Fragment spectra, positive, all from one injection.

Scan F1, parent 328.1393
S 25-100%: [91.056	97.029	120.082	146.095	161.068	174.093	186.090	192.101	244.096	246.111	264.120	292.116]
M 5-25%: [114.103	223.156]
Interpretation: [M+H]+ of C15H21NO7; best candidate, uncertain: O=CC(NC(Cc1ccccc1)C(=O)O)C(O)C(O)C(O)CO. Elutes at 1.2 min.
Chance of each structure for C15H21NO7 [M+H]+: O=CC(NC(Cc1ccccc1)C(=O)O)C(O)C(O)C(O)CO, p=50%; 2-amino-5,6,7,8,9-pentahydroxy-1-phenylnonane-3,4-dione, NC(Cc1ccccc1)C(=O)C(=O)C(O)C(O)C(O)C(O)CO, p=4%; something else, p=46%
Peaks: m/z 97.029 C5H5O2+; m/z 120.082 C8H10N+; m/z 186.090 C12H12NO+; m/z 192.101 C11H14NO2+; m/z 223.156 C13H21NO2+•; m/z 244.096 C14H14NO3+ loss of CH8O4; m/z 246.111 C14H16NO3+ loss of CH6O4; m/z 292.116 C15H18NO5+ loss of 2 H2O

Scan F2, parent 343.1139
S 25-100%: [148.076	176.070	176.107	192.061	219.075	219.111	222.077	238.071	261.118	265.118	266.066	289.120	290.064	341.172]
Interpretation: Composition C14H19N2O8+; not identified further. This scan alone may not settle the call. Elutes at 1.6 min.
Peaks: m/z 148.076 C9H10NO+; m/z 176.070 C10H10NO2+; m/z 176.107 C11H14NO+; m/z 219.075 C11H11N2O3+; m/z 222.077 C11H12NO4+; m/z 238.071 C11H12NO5+; m/z 265.118 C13H17N2O4+ loss of CH2O4; m/z 266.066 C12H12NO6+ loss of C2H7NO2; m/z 290.064 C14H12NO6+ loss of 2 H2O + NH3

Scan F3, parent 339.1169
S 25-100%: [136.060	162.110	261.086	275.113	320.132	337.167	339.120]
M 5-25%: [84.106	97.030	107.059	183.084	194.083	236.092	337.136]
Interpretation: No confident formula. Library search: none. Elutes at 1.3 min.

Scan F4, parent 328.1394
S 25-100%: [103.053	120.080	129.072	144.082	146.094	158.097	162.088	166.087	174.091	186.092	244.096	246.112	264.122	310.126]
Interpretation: Tentatively O=CC(NC(Cc1ccccc1)C(=O)O)C(O)C(O)C(O)CO or a related isomer (C15H21NO7, [M+H]+). Elutes at 1.2 min.
Chance of each structure for C15H21NO7 [M+H]+: O=CC(NC(Cc1ccccc1)C(=O)O)C(O)C(O)C(O)CO, p=32%; something else, p=68%
Peaks: m/z 103.053 C8H7+; m/z 120.080 C8H10N+; m/z 158.097 C11H12N+; m/z 166.087 C9H12NO2+; m/z 174.091 C11H12NO+; m/z 186.092 C12H12NO+; m/z 244.096 C14H14NO3+ loss of CH8O4; m/z 246.112 C14H16NO3+ loss of CH6O4; m/z 264.122 C14H18NO4+ loss of CH2O2 + H2O; m/z 310.126 C15H20NO6+ loss of H2O

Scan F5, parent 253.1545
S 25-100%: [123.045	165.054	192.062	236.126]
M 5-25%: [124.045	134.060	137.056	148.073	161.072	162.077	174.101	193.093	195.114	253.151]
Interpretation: Likely formula C13H20N2O3 ([M+H]+, ion C13H21N2O3+). Elutes at 1.4 min.

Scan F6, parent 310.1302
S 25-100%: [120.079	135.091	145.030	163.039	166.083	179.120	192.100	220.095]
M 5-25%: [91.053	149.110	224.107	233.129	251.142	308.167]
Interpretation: Best ion formula, uncertain: C15H20NO6+. This ion alone may not settle the call. Elutes at 1.3 min.

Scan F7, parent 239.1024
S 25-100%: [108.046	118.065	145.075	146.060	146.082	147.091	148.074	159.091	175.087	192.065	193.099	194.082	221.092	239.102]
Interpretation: Likely formula C11H14N2O4 ([M+H]+, ion C11H15N2O4+). Elutes at 1.3 min.
Peaks: m/z 118.065 C8H8N+; m/z 145.075 C9H9N2+ loss of C2H6O4; m/z 146.060 C9H8NO+ loss of C2H7NO3; m/z 147.091 C9H11N2+ loss of C2H4O4; m/z 148.074 C9H10NO+ loss of C2H5NO3; m/z 159.091 C10H11N2+ loss of CH4O4; m/z 175.087 C10H11N2O+ loss of CH2O2 + H2O; m/z 192.065 C10H10NO3+ loss of CH5NO; m/z 194.082 C10H12NO3+ loss of CH3NO; m/z 221.092 C11H13N2O3+ loss of H2O; m/z 239.102 C11H15N2O4+ precursor

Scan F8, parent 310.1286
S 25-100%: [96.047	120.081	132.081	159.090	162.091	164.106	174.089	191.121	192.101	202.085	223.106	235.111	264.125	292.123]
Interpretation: Likely formula C15H19NO6 ([M+H]+, ion C15H20NO6+). Elutes at 1.4 min.
Peaks: m/z 120.081 C8H10N+; m/z 132.081 C9H10N+; m/z 162.091 C10H12NO+; m/z 164.106 C10H14NO+; m/z 192.101 C11H14NO2+; m/z 202.085 C12H12NO2+

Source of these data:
Organism: Solanum tuberosum
Acquired on: maXis Impact
Material: potato tuber
Strain: Atlantic
Flesh color: White
Method: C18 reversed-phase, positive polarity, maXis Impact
Treatment: Fries
Data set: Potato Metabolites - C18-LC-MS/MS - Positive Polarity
Keywords: Potato metabolites
Accession: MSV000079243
